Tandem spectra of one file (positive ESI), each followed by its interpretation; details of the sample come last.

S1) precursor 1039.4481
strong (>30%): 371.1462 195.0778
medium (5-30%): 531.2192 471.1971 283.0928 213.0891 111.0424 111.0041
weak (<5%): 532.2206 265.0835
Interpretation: Ion formula probably C52H72NaO20+. Estimated probability 0.54. Eluted at 2.6 min.
Ranked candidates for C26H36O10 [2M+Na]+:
  Nortrilobolide, CC=C(C)C(=O)OC1CC2C(=C1C)C1OC(=O)C(C)(O)C1(O)C(OC(=O)CCC)CC2(C)OC(C)=O, p=0.24
  none of these, p=0.76
Annotated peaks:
  m/z 111.0041 C3H4NaO3+
  m/z 111.0424 C4H8NaO2+
  m/z 195.0778 C12H12NaO+
  m/z 283.0928 C15H16NaO4+

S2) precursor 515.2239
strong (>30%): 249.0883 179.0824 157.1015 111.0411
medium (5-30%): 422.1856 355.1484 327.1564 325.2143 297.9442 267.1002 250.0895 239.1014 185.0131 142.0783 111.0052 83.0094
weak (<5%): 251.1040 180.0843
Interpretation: Ion formula probably C26H36NaO9+. This ion alone may not settle the call. Estimated probability 0.71. Eluted at 2.7 min.
Annotated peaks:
  m/z 83.0094 C2H4NaO2+
  m/z 111.0052 C3H4NaO3+
  m/z 111.0411 C4H8NaO2+
  m/z 157.1015 C12H13+
  m/z 249.0883 C15H14NaO2+
  m/z 251.1040 C15H16NaO2+
  m/z 355.1484 C19H24NaO5+

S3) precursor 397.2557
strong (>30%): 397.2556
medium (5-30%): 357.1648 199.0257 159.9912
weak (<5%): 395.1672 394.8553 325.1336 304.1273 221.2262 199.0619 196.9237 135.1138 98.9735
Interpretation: Ion formula probably C22H37O6+. This scan alone may not settle the call. Eluted at 2.9 min.

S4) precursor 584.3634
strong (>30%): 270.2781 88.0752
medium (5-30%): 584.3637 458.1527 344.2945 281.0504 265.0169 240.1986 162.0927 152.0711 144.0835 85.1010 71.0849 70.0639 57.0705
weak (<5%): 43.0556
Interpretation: Fragments with one fitting formula: 152.0711 C8H10NO2+, 88.0752 C4H10NO+, 85.1010 C6H13+, 71.0849 C5H11+, 70.0639 C4H8N+, 57.0705 C4H9+. No formula scored well. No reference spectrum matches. Eluted at 2.6 min.

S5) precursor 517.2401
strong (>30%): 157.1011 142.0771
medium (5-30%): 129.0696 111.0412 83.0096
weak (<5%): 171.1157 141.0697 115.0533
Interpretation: C26H38NaO9+; most likely C26H38O9 as [M+Na]+. No structure assigned. Likely class: Prenol lipids. This ion alone may not settle the call. Estimated probability 0.89. Eluted at 2.8 min.
Annotated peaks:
  m/z 83.0096 C2H4NaO2+
  m/z 111.0412 C4H8NaO2+
  m/z 115.0533 C9H7+
  m/z 129.0696 C10H9+
  m/z 141.0697 C11H9+
  m/z 142.0771 C11H10+•
  m/z 157.1011 C12H13+
  m/z 171.1157 C13H15+

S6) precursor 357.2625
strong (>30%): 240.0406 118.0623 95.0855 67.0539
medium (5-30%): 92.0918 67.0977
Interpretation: C20H37O5+; most likely C20H36O5 as [M+H]+. No structure assigned. Estimated probability 0.70. Eluted at 2.9 min.
Ranked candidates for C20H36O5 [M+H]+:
  13,14-dihydro Prostaglandin E1, CCCCCC(O)CCC1C(O)CC(=O)C1CCCCCCC(=O)O, p=0.23
  none of these, p=0.77
Annotated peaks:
  m/z 67.0539 C5H7+
  m/z 95.0855 C7H11+

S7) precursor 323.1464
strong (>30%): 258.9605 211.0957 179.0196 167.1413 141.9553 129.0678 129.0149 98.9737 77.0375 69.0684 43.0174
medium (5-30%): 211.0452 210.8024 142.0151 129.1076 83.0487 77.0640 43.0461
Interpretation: Ion formula probably C15H24NaO6+. This scan alone may not settle the call. Estimated probability 0.72. Eluted at 2.4 min.
Ranked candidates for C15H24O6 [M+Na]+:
  2-[2-(2-prop-2-enoyloxypropoxy)propoxy]propyl prop-2-enoate, C=CC(=O)OCC(C)OCC(C)OCC(C)OC(=O)C=C, p=0.29
  C=CC(=O)OCCOCC(C)(C)COCCOC(=O)C=C, p=0.03
  none of these, p=0.68
Annotated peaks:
  m/z 43.0174 C2H3O+
  m/z 77.0375 C6H5+
  m/z 83.0487 C5H7O+
  m/z 129.0149 C3H6NaO4+
  m/z 167.1413 C9H20NaO+
  m/z 211.0957 C11H15O4+

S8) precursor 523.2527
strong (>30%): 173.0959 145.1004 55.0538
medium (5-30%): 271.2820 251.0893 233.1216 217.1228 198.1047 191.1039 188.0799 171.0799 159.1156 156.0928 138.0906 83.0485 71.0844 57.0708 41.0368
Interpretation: C27H39O10+; most likely C27H38O10 as [M+H]+. No structure assigned. This scan alone may not settle the call. Estimated probability 0.87. Eluted at 2.8 min.
Ranked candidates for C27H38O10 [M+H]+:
  Trilobolide, CC=C(C)C(=O)OC1CC2C(=C1C)C1OC(=O)C(C)(O)C1(O)C(OC(=O)C(C)CC)CC2(C)OC(C)=O, p=0.16
  C=C(C)C1(O)C(OC(=O)C(C)CC)CC2C(OC(C)=O)C(OC(=O)C=C(C)C)C(O)C3C(=O)OC1C23C, p=0.03
  none of these, p=0.81
Annotated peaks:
  m/z 55.0538 C4H7+
  m/z 57.0708 C4H9+
  m/z 71.0844 C5H11+
  m/z 83.0485 C5H7O+
  m/z 145.1004 C11H13+
  m/z 156.0928 C12H12+•
  m/z 159.1156 C12H15+
  m/z 171.0799 C12H11O+
  m/z 173.0959 C12H13O+
  m/z 198.1047 C14H14O+•
  m/z 217.1228 C14H17O2+
  m/z 251.0893 C13H15O5+

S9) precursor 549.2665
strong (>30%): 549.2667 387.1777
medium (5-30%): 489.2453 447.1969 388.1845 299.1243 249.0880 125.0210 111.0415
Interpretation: Ion formula probably C27H42NaO10+. Estimated probability 0.71. Eluted at 2.9 min.
Annotated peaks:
  m/z 111.0415 C4H8NaO2+
  m/z 125.0210 C4H6NaO3+
  m/z 299.1243 C16H20NaO4+
  m/z 387.1777 C20H28NaO6+
  m/z 447.1969 C22H32NaO8+
  m/z 489.2453 C25H38NaO8+
  m/z 549.2667 precursor

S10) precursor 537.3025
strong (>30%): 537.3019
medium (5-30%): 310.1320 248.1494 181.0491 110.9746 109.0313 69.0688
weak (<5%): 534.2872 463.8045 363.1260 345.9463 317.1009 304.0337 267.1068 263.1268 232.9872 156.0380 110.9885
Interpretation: Ion formula probably C27H46NaO9+. This scan alone may not settle the call. Estimated probability 0.77. Eluted at 2.4 min.
Annotated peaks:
  m/z 69.0688 C5H9+
  m/z 181.0491 C9H9O4+
  m/z 267.1068 C10H19O8+
  m/z 537.3019 precursor

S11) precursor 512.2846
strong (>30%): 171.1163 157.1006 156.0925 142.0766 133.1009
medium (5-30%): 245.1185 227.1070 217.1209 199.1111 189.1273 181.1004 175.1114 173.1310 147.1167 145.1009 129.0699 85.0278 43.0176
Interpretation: C26H42NO9+; most likely C26H38O9 as [M+NH4]+. No structure assigned. Estimated probability 0.78. Eluted at 2.8 min.
Annotated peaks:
  m/z 43.0176 C2H3O+
  m/z 85.0278 C4H5O2+
  m/z 129.0699 C10H9+
  m/z 133.1009 C10H13+
  m/z 142.0766 C11H10+•
  m/z 145.1009 C11H13+
  m/z 147.1167 C11H15+
  m/z 156.0925 C12H12+•
  m/z 157.1006 C12H13+
  m/z 171.1163 C13H15+
  m/z 173.1310 C13H17+
  m/z 175.1114 C12H15O+
  m/z 181.1004 C14H13+
  m/z 189.1273 C13H17O+
  m/z 199.1111 C14H15O+
  m/z 217.1209 C14H17O2+
  m/z 227.1070 C15H15O2+
  m/z 245.1185 C15H17O3+

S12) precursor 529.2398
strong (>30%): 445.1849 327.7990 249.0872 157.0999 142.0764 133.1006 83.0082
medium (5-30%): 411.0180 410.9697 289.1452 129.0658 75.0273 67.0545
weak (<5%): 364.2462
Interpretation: C27H38NaO9+; most likely C27H38O9 as [M+Na]+. No structure assigned. This scan alone may not settle the call. Estimated probability 0.75. Eluted at 2.9 min.
Ranked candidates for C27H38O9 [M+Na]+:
  CC=C(C)C(=O)OC1C=C(C)C2C3OC(=O)C(C)(O)C3C(OC(=O)C(C)CC)CC(C)(OC(C)=O)C12, p=0.10
  CC=C(C)C(=O)OC1CC2C(=C1C)C1OC(=O)C(C)(O)C1C(OC(=O)C(C)CC)CC2(C)OC(C)=O, p=0.04
  none of these, p=0.86
Annotated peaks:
  m/z 67.0545 C5H7+
  m/z 133.1006 C10H13+
  m/z 142.0764 C11H10+•
  m/z 157.0999 C12H13+
  m/z 249.0872 C15H14NaO2+

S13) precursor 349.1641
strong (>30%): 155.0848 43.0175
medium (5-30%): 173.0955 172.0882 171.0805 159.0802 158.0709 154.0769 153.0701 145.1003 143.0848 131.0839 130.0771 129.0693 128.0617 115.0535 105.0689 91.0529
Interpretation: The ion is C19H25O6+. This scan alone may not settle the call. Estimated probability 0.93. Eluted at 2.6 min.
Annotated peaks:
  m/z 43.0175 C2H3O+
  m/z 91.0529 C7H7+
  m/z 105.0689 C8H9+
  m/z 115.0535 C9H7+
  m/z 128.0617 C10H8+•
  m/z 129.0693 C10H9+
  m/z 130.0771 C10H10+•
  m/z 143.0848 C11H11+
  m/z 145.1003 C11H13+
  m/z 153.0701 C12H9+
  m/z 154.0769 C12H10+•
  m/z 155.0848 C12H11+
  m/z 159.0802 C11H11O+
  m/z 171.0805 C12H11O+
  m/z 172.0882 C12H12O+•
  m/z 173.0955 C12H13O+

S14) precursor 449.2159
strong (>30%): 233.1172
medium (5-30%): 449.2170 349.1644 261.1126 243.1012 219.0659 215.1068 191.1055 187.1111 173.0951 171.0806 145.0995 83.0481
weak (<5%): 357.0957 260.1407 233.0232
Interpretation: Ion formula probably C24H33O8+. This scan alone may not settle the call. Estimated probability 0.80. Eluted at 2.6 min.
Ranked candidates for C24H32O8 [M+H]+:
  C=C1C(=O)OC2CC(C)C=CC(=O)C(C)(O)C(OC(=O)C3CC3)C(OC(=O)CC(C)C)C12, p=0.10
  C=C(C)C(=O)OC1C2C(=C)C(=O)OC2CC(C)C=CC(=O)C(C)(O)C1OC(=O)CC(C)C, p=0.08
  none of these, p=0.82
Annotated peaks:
  m/z 83.0481 C5H7O+
  m/z 171.0806 C12H11O+
  m/z 173.0951 C12H13O+
  m/z 187.1111 C13H15O+
  m/z 191.1055 C12H15O2+
  m/z 215.1068 C14H15O2+
  m/z 219.0659 C12H11O4+
  m/z 233.1172 C14H17O3+
  m/z 243.1012 C15H15O3+
  m/z 261.1126 C15H17O4+
  m/z 349.1644 C19H25O6+
  m/z 449.2170 precursor

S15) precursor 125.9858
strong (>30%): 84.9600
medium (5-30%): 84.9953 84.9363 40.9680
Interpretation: Likely inorganic or metal-containing ion. This scan alone may not settle the call. Estimated probability 0.65. Eluted at 2.5 min.

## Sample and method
Organism or sample type: Thapsia garganica
Preparation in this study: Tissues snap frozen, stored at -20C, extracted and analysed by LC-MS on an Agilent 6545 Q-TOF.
Title: Thapsia Chemical Defense
